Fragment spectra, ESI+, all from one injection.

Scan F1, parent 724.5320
strong (>30%): 120.967 [C2H2O4P+] 164.010 279.272 681.489 [C37H71NaO7P+ (loss of C2H5N)] 682.495 724.531 [C39H76NNaO7P+ (precursor)]
medium (5-30%): 95.087 [C7H11+] 97.066 [C6H9O+] 146.000 [C4H5NO3P+] 146.983 184.075 417.241 441.243 [C21H39NaO6P+] 542.499 549.494 561.528 562.535 583.512 [C37H68NaO3+] 585.526 [C37H70NaO3+] 666.499 667.488 679.468 [C37H69NaO7P+ (loss of C2H7N)]
Result: Ion formula probably C39H76NNaO7P+. This ion alone may not settle the call. (p = 0.60). RT = 7.7 min

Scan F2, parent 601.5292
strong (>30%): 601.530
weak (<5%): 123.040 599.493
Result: Likely inorganic or metal-containing ion. This scan alone may not settle the call. (p = 0.78). RT = 10.0 min

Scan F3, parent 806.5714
strong (>30%): 146.982 184.074 623.504 625.522 747.499 [C43H72O8P+ (loss of C3H9N)] 749.512 [C43H74O8P+ (loss of C3H7N)] 806.571 [C46H81NO8P+ (precursor)]
medium (5-30%): 86.097 [C5H12N+] 185.078 207.998 [C5H7NO6P+] 265.254 [C18H33O+] 339.286 [C21H39O3+] 601.522 [C39H69O4+] 602.525 603.535 [C39H71O4+] 624.506 626.518 748.500 750.514 750.580
weak (<5%): 604.536
Result: Composition C46H81NO8P+; not identified further. (p = 0.95). RT = 9.5 min

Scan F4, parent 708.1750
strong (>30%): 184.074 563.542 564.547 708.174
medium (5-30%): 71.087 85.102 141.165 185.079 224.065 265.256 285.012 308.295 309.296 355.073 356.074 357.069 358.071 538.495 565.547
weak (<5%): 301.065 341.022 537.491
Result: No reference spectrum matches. No formula scored well. Low-mass fragments fit 141.165 C10H21+, 85.102 C6H13+, 71.087 C5H11+. RT = 9.4 min

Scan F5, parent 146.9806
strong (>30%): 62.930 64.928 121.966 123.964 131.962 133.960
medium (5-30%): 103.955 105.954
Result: Likely inorganic or metal-containing ion. (p = 0.80). RT = 10.9 min

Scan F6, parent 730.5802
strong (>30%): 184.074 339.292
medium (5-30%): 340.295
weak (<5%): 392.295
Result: Ion formula probably C41H81NO7P+. RT = 8.7 min

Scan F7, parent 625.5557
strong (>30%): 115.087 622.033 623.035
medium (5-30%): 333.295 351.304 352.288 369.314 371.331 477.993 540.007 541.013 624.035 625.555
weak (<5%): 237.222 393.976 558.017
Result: Composition C37H73N2O5+; not identified further. Some main peaks are unassigned, so the spectrum may be mixed. RT = 9.3 min

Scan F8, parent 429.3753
strong (>30%): 165.092 [C10H13O2+]
medium (5-30%): 95.085 [C7H11+] 137.095 [C9H13O+] 145.100 [C11H13+] 149.098 [C10H13O+] 163.111 [C11H15O+] 166.096 173.133 [C13H17+] 175.110 [C12H15O+] 177.091 [C11H13O2+] 187.114 [C13H15O+] 191.107 [C12H15O2+] 205.123 [C13H17O2+] 219.139 [C14H19O2+] 429.374 [C29H49O2+ (precursor)]
weak (<5%): 135.081 [C9H11O+] 186.105 189.127 [C13H17O+] 311.297 [C20H39O2+]
Result: C29H49O2+; most likely C29H48O2 as [M+H]+. No structure assigned. (p = 0.71). RT = 9.9 min.
Chance of each structure for C29H48O2 [M+H]+: C=C(C)CCCC(C)CCCC(C)CCCC1(C)CCc2c(C)c(O)c(C)c(C)c2O1: 30%; C=C(C)C(CCC(C)CCCC(C)C)CCC1(C)CCc2c(C)c(O)c(C)c(C)c2O1: 3%; none of these: 67%

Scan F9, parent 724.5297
strong (>30%): 120.967 [C2H2O4P+] 164.010 279.270 [C19H35O+] 339.292 681.488 [C37H71NaO7P+ (loss of C2H5N)] 682.491 724.531 [C39H76NNaO7P+ (precursor)]
medium (5-30%): 95.086 [C7H11+] 121.102 [C9H13+] 135.117 [C10H15+] 145.998 184.075 337.275 340.292 441.241 [C21H39NaO6P+] 549.492 561.531 [C34H74O3P+] 562.533 583.508 [C37H68NaO3+] 584.512 585.528 [C37H70NaO3+] 683.495
Result: Ion formula probably C39H76NNaO7P+. This scan alone may not settle the call. (p = 0.84). RT = 8.1 min

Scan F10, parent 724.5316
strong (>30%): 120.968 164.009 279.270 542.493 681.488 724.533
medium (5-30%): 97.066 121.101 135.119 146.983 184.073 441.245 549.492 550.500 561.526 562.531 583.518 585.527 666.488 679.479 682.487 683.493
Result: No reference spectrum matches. No formula scored well. Precursor loses C3H6 to 682.487, C2H8NO4P to 583.518. RT = 7.7 min

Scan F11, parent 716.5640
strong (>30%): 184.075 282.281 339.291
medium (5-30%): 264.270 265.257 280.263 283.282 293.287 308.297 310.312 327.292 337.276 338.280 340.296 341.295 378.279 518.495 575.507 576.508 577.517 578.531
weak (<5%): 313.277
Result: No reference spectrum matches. Ranked ion formulas (unconfirmed): C40H78NO9+ (score 0.17, explains 93%); C47H74NO4+ (score 0.09, explains 93%). RT = 9.6 min

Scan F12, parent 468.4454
strong (>30%): 311.297 [C20H39O2+] 368.357 [C23H46NO2+] 369.358 468.445 [C29H58NO3+ (precursor)]
medium (5-30%): 102.093 [C5H12NO+] 123.119 [C9H15+] 312.300 328.323 [C20H42NO2+] 329.326 370.361
Result: [M+H]+ of C29H57NO3; a weak lead is CCCCCCCCCCCCCCCCCC(=O)OCCN1C(C)(C)CC(O)CC1(C)C or something close to it. (p = 0.68). RT = 7.6 min.
Chance of each structure for C29H57NO3 [M+H]+: CCCCCCCCCCCCCCCCCC(=O)OCCN1C(C)(C)CC(O)CC1(C)C: 68%; none of these: 32%

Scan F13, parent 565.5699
strong (>30%): 282.281 [C18H36NO+] 310.312 [C20H40NO+]
medium (5-30%): 281.297 [C18H37N2+] 283.284 299.308 [C18H39N2O+] 309.328 [C20H41N2+] 311.316 327.339 [C20H43N2O+] 565.569 [C36H73N2O2+ (precursor)]
weak (<5%): 328.342
Result: Likely N-[2-(hexadecanoylamino)ethyl]octadecanamide, CCCCCCCCCCCCCCCCCC(=O)NCCNC(=O)CCCCCCCCCCCCCCC or a close isomer (C36H72N2O2, [M+H]+). (p = 0.73). RT = 9.8 min.
Chance of each structure for C36H72N2O2 [M+H]+: N-[2-(hexadecanoylamino)ethyl]octadecanamide, CCCCCCCCCCCCCCCCCC(=O)NCCNC(=O)CCCCCCCCCCCCCCC: 73%; none of these: 27%

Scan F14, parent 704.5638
strong (>30%): 264.270 [C18H34N+] 265.273 563.543 [C37H71O3+] 564.547
medium (5-30%): 85.101 [C6H13+] 184.074 252.270 [C17H34N+] 266.278 282.283 283.283 308.293 [C20H38NO+] 339.291 [C21H39O3+] 521.516 565.551 683.569
weak (<5%): 223.064 340.293 355.069 503.501
Result: Composition C39H79NO7P+; not identified further. This scan alone may not settle the call. (p = 0.97). RT = 9.8 min

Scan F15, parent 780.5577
strong (>30%): 146.983 [C4H4O4P+] 184.075 597.490 599.503 [C39H67O4+] 721.483 [C41H70O8P+ (loss of C3H9N)] 780.556 [C44H79NO8P+ (precursor)]
medium (5-30%): 86.098 [C5H12N+] 575.507 [C37H67O4+] 576.510 577.524 [C37H69O4+] 578.527 598.494 600.510 722.486 723.497 [C41H72O8P+ (loss of C3H7N)] 724.504 777.575 778.583
Result: A weak lead: PC 36:5, C44H78NO8P, [M+H]+. (p = 0.57). RT = 9.2 min

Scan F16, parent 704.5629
strong (>30%): 184.074 563.542 [C37H71O3+] 564.547
medium (5-30%): 85.102 [C6H13+] 223.065 285.009 299.063 308.299 339.292 340.292 341.021 355.072 356.072 359.029 565.550
weak (<5%): 127.149 [C9H19+] 281.053 357.071 429.096
Result: Ion formula probably C39H79NO7P+. (p = 0.87). RT = 9.4 min

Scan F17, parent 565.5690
strong (>30%): 282.282 [C18H36NO+] 310.313 [C20H40NO+]
medium (5-30%): 281.297 [C18H37N2+] 283.285 299.307 [C18H39N2O+] 309.328 [C20H41N2+] 311.316 327.338 [C20H43N2O+] 565.569 [C36H73N2O2+ (precursor)]
weak (<5%): 300.312 328.346
Result: Likely N-[2-(hexadecanoylamino)ethyl]octadecanamide, CCCCCCCCCCCCCCCCCC(=O)NCCNC(=O)CCCCCCCCCCCCCCC or a close isomer (C36H72N2O2, [M+H]+). Likely class: Fatty Acyls. (p = 0.73). RT = 9.7 min.
Chance of each structure for C36H72N2O2 [M+H]+: N-[2-(hexadecanoylamino)ethyl]octadecanamide, CCCCCCCCCCCCCCCCCC(=O)NCCNC(=O)CCCCCCCCCCCCCCC: 73%; none of these: 27%

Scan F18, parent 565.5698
strong (>30%): 282.281 [C18H36NO+] 310.313 [C20H40NO+]
medium (5-30%): 281.296 [C18H37N2+] 283.284 299.307 [C18H39N2O+] 300.309 309.329 [C20H41N2+] 311.315 327.339 [C20H43N2O+] 328.341 565.569 [C36H73N2O2+ (precursor)]
Result: [M+H]+ of C36H72N2O2; a weak lead is N-[2-(hexadecanoylamino)ethyl]octadecanamide, CCCCCCCCCCCCCCCCCC(=O)NCCNC(=O)CCCCCCCCCCCCCCC or something close to it. This scan alone may not settle the call. (p = 0.69). RT = 9.7 min.
Chance of each structure for C36H72N2O2 [M+H]+: N-[2-(hexadecanoylamino)ethyl]octadecanamide, CCCCCCCCCCCCCCCCCC(=O)NCCNC(=O)CCCCCCCCCCCCCCC: 69%; none of these: 31%

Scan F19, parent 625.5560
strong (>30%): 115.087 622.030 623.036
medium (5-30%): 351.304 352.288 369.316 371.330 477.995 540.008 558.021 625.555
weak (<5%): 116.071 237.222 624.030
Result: Composition C37H73N2O5+; not identified further. Some main peaks are unassigned, so the spectrum may be mixed. RT = 9.3 min

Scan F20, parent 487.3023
strong (>30%): 263.049 319.113 [C17H20O4P+] 375.175 [C21H28O4P+]
medium (5-30%): 320.115 376.179 431.237 [C25H36O4P+ (loss of C4H8)]
weak (<5%): 264.054
Result: Tentatively CC(C)(C)c1cc2c(c(C(C)(C)C)c1)OP(=O)(O)Oc1c(cc(C(C)(C)C)cc1C(C)(C)C)C2 (C29H43O4P, [M+H]+). Likely class: Organic phosphoric acids and derivatives. (p = 0.58). RT = 7.6 min.
Chance of each structure for C29H43O4P [M+H]+: CC(C)(C)c1cc2c(c(C(C)(C)C)c1)OP(=O)(O)Oc1c(cc(C(C)(C)C)cc1C(C)(C)C)C2: 58%; none of these: 42%

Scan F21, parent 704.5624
strong (>30%): 184.075 522.527 [C34H68NO2+] 563.543 [C37H71O3+] 564.546
medium (5-30%): 97.099 127.148 [C9H19+] 266.285 [C18H36N+] 280.264 [C18H34NO+] 281.051 284.294 [C18H38NO+] 299.062 308.295 [C20H38NO+] 339.289 [C21H39O3+] 355.076 356.073 523.530 540.543 565.547 603.533 [C39H71O4+] 701.435 702.435 702.672
Result: Ion formula probably C39H79NO7P+. Likely class: Glycerophospholipids. (p = 0.76). RT = 10.0 min

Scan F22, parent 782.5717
strong (>30%): 146.983 184.074 780.556
medium (5-30%): 86.097 [C5H12N+] 575.509 [C37H67O4+] 576.511 577.523 597.488 598.493 599.503 600.508 721.481 722.485 723.499 [C39H73NaO8P+ (loss of C3H9N)] 724.501 782.570 [C42H82NNaO8P+ (precursor)]
Result: Ion formula probably C42H82NNaO8P+. (p = 0.86). RT = 9.1 min

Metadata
Organism or sample type: Homo sapiens
Instrument: maXis
Preparation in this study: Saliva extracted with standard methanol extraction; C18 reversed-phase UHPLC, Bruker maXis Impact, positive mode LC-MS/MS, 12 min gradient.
Material: saliva
Time: time point 8
Extract: methanol
Treatment: after tooth brushing
Dataset: SEED - Saliva Metabolomics
Tags: SEED, Saliva
